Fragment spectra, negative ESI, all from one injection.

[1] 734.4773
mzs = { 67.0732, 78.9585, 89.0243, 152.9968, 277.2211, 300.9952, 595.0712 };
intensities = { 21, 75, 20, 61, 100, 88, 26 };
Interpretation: Ion formula probably C41H69NO8P-. tR 9.9 min. Energy setting: 40.

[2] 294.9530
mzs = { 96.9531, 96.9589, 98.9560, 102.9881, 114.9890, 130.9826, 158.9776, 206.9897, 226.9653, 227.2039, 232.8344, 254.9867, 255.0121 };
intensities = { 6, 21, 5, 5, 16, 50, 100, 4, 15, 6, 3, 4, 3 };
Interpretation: Likely inorganic or metal-containing ion. Estimated probability 0.80. tR 9.9 min. Energy setting: 40.

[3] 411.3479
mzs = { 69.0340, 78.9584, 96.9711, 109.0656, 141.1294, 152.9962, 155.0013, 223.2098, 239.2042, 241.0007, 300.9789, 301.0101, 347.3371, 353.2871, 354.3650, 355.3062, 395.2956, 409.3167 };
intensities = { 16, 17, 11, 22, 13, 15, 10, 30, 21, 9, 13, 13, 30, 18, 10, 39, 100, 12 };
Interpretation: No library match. No confident formula. The spectrum may be mixed. tR 9.9 min. Energy setting: 40.

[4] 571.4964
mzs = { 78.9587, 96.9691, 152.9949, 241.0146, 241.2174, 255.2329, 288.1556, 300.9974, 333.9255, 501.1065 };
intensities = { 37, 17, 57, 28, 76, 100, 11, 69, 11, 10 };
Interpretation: Ion formula probably C34H68ClN2O2-. This ion alone may not settle the call. The spectrum may be mixed. tR 9.9 min. Energy setting: 40.

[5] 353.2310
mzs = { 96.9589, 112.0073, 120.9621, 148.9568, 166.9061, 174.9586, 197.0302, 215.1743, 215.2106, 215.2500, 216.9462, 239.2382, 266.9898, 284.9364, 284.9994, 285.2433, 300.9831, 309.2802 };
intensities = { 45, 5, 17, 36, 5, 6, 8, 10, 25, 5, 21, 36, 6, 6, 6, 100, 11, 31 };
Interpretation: Ion formula probably C18H34NaO5-. This ion alone may not settle the call. The spectrum may be mixed. tR 9.9 min. Energy setting: 40.

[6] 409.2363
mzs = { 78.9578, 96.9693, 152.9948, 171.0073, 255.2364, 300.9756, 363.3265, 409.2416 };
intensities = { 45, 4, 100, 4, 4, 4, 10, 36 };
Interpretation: Probably LPA 16:0, C19H39O7P, as [M-H]-. Estimated probability 0.84. tR 9.9 min. Energy setting: 40.
Fragment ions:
m/z 152.9948 C3H6O5P-
m/z 96.9693 H2O4P-
m/z 78.9578 O3P-

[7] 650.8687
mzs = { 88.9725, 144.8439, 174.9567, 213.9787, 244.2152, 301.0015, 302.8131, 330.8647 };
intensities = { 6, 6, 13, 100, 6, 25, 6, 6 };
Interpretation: Likely inorganic or metal-containing ion. Estimated probability 0.65. tR 9.9 min. Energy setting: 40.

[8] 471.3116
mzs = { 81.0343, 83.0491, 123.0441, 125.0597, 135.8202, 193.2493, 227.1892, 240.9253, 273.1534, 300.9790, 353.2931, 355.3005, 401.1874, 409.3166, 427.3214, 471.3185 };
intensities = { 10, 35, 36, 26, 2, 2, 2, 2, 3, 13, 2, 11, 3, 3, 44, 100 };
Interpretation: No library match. No confident formula. tR 9.9 min. Energy setting: 40.

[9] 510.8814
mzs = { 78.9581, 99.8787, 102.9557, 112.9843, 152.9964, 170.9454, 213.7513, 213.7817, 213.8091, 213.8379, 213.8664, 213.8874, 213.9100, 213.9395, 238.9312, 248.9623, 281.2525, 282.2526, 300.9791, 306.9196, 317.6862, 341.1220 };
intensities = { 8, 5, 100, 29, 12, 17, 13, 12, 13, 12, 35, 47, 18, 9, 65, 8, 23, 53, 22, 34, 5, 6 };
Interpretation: Likely inorganic or metal-containing ion. Estimated probability 0.80. tR 9.9 min. Energy setting: 40.

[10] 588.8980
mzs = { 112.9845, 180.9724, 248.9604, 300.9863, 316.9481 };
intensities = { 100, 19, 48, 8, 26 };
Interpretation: Likely inorganic or metal-containing ion. Estimated probability 0.80. tR 9.9 min. Energy setting: 40.

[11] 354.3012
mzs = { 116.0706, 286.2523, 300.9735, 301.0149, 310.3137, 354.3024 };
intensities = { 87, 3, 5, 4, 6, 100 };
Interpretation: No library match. Candidate ion formulas, none certain: C21H40NO3-, score 0.82. The first would be C21H41NO3 as [M-H]-. tR 9.9 min. Energy setting: 40.

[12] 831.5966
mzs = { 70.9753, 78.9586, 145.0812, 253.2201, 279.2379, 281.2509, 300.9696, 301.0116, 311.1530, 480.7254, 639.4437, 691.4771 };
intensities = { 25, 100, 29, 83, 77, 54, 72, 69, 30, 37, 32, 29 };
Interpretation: Ion formula probably C45H85NO10P-. The selected precursor is its M+1 isotope peak. The spectrum may be mixed. tR 9.9 min. Energy setting: 40.

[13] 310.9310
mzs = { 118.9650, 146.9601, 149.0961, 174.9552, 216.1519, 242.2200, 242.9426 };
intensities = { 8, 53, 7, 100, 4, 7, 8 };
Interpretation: Likely inorganic or metal-containing ion. Estimated probability 0.80. tR 10.0 min. Energy setting: 40.

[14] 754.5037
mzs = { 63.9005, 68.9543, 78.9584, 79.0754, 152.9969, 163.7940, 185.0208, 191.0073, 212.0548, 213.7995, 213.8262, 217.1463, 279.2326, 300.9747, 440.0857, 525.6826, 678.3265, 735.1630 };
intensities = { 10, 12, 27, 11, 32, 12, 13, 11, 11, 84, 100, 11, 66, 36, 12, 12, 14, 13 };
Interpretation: Ion formula probably C41H73NO9P-. Some main peaks are unassigned, so the spectrum may be mixed. The spectrum may be mixed. tR 10.0 min. Energy setting: 40.

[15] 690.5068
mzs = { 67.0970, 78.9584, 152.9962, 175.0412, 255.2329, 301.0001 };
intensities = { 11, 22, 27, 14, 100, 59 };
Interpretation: Ion formula C37H73NO8P-; adduct and structure open. The spectrum may be mixed. tR 10.0 min. Energy setting: 40.

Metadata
Organism or sample type: Triticum aestivum
Instrument: Thermo Q Exactive HF-X Orbitrap
Strain: Zhengmai 7698
Extract: 80% methanol
Material: grain
Method: negative polarity, C18
Sample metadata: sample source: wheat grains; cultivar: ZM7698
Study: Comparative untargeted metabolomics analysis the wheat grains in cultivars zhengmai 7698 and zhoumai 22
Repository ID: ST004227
